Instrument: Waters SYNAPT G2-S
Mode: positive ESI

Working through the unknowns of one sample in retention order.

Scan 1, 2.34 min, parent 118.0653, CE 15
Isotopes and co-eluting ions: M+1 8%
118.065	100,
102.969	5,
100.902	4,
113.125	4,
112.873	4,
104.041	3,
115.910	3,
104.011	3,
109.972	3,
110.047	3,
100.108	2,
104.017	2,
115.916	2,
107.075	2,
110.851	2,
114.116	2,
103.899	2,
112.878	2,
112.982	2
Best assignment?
Ion formula probably C8H8N+. A better scan would help confirm this.

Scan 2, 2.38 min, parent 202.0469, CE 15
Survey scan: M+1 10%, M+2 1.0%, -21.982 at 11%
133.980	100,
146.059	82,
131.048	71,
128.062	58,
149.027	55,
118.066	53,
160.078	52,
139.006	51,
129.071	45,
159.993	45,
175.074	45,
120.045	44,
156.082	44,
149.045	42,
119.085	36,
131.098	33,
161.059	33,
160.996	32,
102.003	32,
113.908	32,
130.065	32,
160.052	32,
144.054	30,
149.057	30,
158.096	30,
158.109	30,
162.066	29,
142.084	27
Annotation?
Ion formula C9H9NNaO3+; adduct and structure open. Another ion of the same compound would help confirm this. Some main peaks are unassigned, so the spectrum may be mixed.

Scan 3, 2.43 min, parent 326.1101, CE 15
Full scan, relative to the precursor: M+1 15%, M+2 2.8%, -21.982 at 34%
326.109	100 precursor,
309.084	36 C15H14N2NaO4+ (loss of NH3),
281.089	32 C14H14N2NaO3+ (loss of CH3NO),
151.049	16 C5H8N2NaO2+,
198.052	11,
152.031	11 C5H7NNaO3+,
123.053	8 C4H8N2NaO+,
147.081	8 C10H11O+,
165.054	8 C9H9O3+,
282.093	7,
280.106	6 C14H15N3NaO2+ (loss of CH2O2),
109.030	6,
169.059	5 C5H10N2NaO3+,
119.086	5 C9H11+,
169.054	4,
203.075	4,
159.037	4 C3H8N2NaO4+,
107.047	3 C5H8NaO+,
165.090	3,
132.047	3,
198.047	3,
127.880	3,
284.730	3,
130.069	3,
105.070	3 C8H9+,
310.093	3,
300.708	2,
277.142	2
Identity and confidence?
[M+Na]+ of C15H17N3O4, probably indol-3-ylacetylglutamine, NC(=O)CCC(NC(=O)Cc1c[nH]c2ccccc12)C(=O)O. A better scan would help confirm this. (p = 0.70).
Possible structures for C15H17N3O4 [M+Na]+ (probability): indol-3-ylacetylglutamine, NC(=O)CCC(NC(=O)Cc1c[nH]c2ccccc12)C(=O)O, p=0.70; NC(=O)CCC(NC(=O)Cc1cc2ccccc2[nH]1)C(=O)O, p=0.03; something else, p=0.27

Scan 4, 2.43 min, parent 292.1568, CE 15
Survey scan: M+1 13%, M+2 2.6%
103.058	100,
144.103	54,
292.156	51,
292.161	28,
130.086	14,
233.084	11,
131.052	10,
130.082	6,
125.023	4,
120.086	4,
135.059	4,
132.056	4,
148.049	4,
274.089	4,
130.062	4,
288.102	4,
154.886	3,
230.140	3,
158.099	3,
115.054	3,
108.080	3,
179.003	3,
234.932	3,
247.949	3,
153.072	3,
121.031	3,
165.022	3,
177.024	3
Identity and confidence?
Neutral losses: C3H9N to 233.084. Candidate ion formulas, none certain: C13H26NO4S+ (score 0.73, explains 77%). Top candidate: [M+H]+ of C13H25NO4S. If C13H26NO4S+: peaks explained: 233.084 C10H17O4S+, 144.103 C7H14NO2+, 131.052 C6H11OS+, 130.086 C6H12NO2+, 125.023 C6H5O3+, 120.086 C5H14NS+, 103.058 C5H11S+.

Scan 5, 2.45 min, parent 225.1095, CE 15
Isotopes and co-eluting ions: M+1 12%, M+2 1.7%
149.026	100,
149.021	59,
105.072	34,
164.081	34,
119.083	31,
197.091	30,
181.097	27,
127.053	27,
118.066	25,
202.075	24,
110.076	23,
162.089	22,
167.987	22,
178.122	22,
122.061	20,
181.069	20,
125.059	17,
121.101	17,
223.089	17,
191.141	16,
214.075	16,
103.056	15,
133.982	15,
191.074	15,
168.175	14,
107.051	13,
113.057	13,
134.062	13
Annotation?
No confident match or formula.

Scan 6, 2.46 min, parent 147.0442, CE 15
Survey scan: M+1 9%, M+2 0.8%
121.028	100 C7H5O2+ (loss of C2H2),
128.047	29,
105.070	24,
132.049	21,
129.071	20,
117.071	17,
129.034	14 C9H5O+ (loss of H2O),
147.045	10 precursor,
145.106	9,
122.032	8,
132.082	8
Which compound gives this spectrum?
Ion formula probably C9H7O2+. (p = 0.71)

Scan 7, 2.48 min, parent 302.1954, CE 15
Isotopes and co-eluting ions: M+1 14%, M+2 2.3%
302.195	100 precursor,
144.103	56 C7H14NO2+,
130.066	39 C9H8N+,
196.168	18 C12H22NO+,
243.118	11,
100.085	10,
256.103	8,
145.104	8,
193.084	7,
176.038	6,
288.088	5,
162.113	5 C7H16NO3+,
215.128	5 C11H19O4+ (loss of C4H9NO),
122.097	5 C8H12N+,
274.943	5,
223.955	5,
279.920	5,
184.112	5 C13H14N+,
131.052	4,
189.058	4,
249.228	4,
169.077	4,
120.063	4,
119.038	4,
156.010	4,
300.215	4,
126.054	4 C6H8NO2+,
147.995	4
Which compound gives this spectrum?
Ion formula probably C15H28NO5+. (p = 0.58)

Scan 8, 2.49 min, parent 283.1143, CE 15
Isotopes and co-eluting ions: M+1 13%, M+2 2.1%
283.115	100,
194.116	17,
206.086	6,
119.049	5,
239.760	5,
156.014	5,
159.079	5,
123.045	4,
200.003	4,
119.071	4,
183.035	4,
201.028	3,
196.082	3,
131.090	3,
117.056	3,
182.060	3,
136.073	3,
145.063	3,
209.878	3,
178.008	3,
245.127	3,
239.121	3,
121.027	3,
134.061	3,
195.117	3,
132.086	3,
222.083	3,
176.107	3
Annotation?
Low-mass fragments fit 123.045 C7H7O2+.

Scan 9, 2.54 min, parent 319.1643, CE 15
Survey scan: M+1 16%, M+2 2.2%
130.066	100 C9H8N+,
131.069	10,
319.164	7 precursor,
176.070	6 C10H10NO2+,
144.102	4,
103.054	3,
177.077	2,
168.080	1
Identity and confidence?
[M+H]+ of C17H22N2O4; best candidate, uncertain: C[N+](C)(C)CC(CC(=O)[O-])OC(=O)Cc1c[nH]c2ccccc12. Likely class: Indoles and derivatives. (p = 0.62).
Possible structures for C17H22N2O4 [M+H]+ (probability): C[N+](C)(C)CC(CC(=O)[O-])OC(=O)Cc1c[nH]c2ccccc12, p=0.62; something else, p=0.38

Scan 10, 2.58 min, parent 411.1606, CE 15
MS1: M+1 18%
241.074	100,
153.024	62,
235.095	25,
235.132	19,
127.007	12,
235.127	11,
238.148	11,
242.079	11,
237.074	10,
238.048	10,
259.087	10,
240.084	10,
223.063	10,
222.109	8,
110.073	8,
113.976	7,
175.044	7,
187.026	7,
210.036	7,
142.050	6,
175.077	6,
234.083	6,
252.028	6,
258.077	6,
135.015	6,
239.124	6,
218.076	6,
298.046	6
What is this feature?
Neutral losses: C6H8O6 to 235.127. Low-mass fragments fit 142.050 C6H8NO3+.

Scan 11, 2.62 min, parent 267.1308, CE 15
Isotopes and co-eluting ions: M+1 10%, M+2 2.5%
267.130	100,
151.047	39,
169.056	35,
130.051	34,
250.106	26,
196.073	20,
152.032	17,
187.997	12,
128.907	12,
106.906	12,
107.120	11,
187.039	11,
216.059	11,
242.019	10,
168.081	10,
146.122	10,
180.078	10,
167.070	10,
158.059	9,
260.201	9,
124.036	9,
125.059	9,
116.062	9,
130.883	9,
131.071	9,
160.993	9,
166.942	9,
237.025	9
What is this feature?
Ion formula probably C11H20N2NaO4+. A better scan would help confirm this.

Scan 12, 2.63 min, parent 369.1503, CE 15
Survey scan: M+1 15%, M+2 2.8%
369.149	100 precursor,
193.119	94 C10H18NaO2+,
189.056	28 C11H9O3+,
199.019	22,
217.028	16,
197.115	16 C9H18NaO3+,
130.064	15,
212.072	14,
171.046	14 C11H7O2+,
115.056	13,
162.999	11 C6H4NaO4+,
199.025	11 C8H7O6+,
200.026	9,
161.062	9,
355.170	9,
147.082	8,
190.056	8,
137.045	8 C4H9O5+,
342.392	8,
256.029	8,
272.116	8,
240.115	7,
143.047	7 C8H8NaO+,
105.069	7 C8H9+,
290.132	7,
133.065	6 C9H9O+,
100.882	6,
130.068	6
Annotation?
Ion formula probably C16H26NaO8+. A better scan would help confirm this. (p = 0.80)

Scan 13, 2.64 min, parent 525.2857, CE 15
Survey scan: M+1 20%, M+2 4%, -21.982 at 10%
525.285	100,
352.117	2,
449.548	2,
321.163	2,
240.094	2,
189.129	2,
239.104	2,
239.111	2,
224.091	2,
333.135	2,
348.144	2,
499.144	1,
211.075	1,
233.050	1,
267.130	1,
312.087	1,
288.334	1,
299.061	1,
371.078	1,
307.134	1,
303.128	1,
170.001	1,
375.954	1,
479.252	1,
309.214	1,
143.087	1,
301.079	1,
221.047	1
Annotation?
Ion formula C22H46NaO12+; adduct and structure open. Another ion of the same compound would help confirm this.

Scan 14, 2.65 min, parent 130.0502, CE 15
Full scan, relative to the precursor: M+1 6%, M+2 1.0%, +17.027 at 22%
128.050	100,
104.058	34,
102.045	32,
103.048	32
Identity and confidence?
Ion formula probably C5H8NO3+. A better scan would help confirm this. Some main peaks are unassigned, so the spectrum may be mixed.

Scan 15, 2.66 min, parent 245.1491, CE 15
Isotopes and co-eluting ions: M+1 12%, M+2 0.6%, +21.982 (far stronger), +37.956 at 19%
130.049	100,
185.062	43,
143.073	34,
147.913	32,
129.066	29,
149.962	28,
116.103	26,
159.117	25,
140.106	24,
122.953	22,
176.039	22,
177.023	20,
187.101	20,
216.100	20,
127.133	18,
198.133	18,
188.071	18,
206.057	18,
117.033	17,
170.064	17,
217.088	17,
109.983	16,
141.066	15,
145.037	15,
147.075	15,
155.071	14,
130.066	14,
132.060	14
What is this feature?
Ion formula probably C11H21N2O4+. Another ion of the same compound would help confirm this. Some main peaks are unassigned, so the spectrum may be mixed.

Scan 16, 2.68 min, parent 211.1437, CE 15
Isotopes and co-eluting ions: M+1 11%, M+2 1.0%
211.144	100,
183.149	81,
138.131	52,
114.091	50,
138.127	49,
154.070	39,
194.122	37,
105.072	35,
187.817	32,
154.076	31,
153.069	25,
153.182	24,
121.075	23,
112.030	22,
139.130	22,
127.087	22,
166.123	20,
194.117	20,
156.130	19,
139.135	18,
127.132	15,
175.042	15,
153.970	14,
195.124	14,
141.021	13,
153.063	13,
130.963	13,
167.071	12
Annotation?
Neutral losses: NH3 to 194.117, CO to 183.149, CH3NO to 166.123.

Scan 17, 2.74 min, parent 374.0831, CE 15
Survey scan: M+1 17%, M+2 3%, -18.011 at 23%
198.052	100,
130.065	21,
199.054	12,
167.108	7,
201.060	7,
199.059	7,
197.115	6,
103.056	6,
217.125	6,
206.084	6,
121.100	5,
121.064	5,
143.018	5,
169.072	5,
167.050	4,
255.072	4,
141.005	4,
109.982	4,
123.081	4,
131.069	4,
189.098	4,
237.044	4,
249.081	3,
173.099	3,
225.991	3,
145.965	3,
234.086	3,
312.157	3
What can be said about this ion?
Neutral losses: C6H8O6 to 198.052. Low-mass fragments fit 130.065 C9H8N+. Possible markers: 130.065 (indole methylene).

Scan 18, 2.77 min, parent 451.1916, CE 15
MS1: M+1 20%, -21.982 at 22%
275.160	100 C15H24NaO3+,
276.164	17,
451.190	8 precursor,
277.175	4,
199.019	4,
371.086	4,
217.031	4,
277.141	3,
271.099	3,
119.086	3,
170.999	2,
143.085	2,
105.069	2,
109.066	2,
193.016	2,
278.175	2,
191.029	2,
256.100	2,
181.013	2,
235.058	1,
243.878	1,
145.101	1,
161.003	1,
196.043	1,
191.001	1,
299.117	1,
363.423	1,
189.051	1
Identity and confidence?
C21H32NaO9+; most likely C21H32O9 as [M+Na]+. No structure assigned. (p = 0.87)

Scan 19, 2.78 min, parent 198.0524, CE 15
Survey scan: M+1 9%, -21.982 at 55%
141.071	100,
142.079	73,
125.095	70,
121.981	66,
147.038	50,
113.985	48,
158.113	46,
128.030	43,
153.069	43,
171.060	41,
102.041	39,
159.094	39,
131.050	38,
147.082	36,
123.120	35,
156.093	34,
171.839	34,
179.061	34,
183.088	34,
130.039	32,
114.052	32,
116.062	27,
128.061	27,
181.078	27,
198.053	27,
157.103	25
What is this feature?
Ion formula C10H9NNaO2+; adduct and structure open. Another ion of the same compound would help confirm this. Some main peaks are unassigned, so the spectrum may be mixed.
